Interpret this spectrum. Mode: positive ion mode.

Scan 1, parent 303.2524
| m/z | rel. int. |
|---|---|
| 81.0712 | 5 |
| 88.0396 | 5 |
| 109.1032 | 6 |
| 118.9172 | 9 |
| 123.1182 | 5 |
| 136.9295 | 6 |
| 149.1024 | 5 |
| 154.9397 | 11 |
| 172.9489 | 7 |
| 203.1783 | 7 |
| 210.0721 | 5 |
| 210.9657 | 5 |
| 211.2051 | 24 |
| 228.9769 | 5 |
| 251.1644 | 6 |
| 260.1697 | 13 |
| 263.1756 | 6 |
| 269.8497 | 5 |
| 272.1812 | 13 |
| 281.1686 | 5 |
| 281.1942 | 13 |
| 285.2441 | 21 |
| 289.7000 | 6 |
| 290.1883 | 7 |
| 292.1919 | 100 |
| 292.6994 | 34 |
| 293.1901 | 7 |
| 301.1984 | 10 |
Tentative composition C17H35O4+. Some main peaks are unassigned, so the spectrum may be mixed. tR 486 s.

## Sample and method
Species: Mus musculus
MS platform: Bruker impact HD (Q-TOF)
Preparation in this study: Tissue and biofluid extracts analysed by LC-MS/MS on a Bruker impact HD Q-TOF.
Sample: treatment: poly(I:C) (maternal immune stimulation); material: feces; time: embryonic day 17.5
Dataset: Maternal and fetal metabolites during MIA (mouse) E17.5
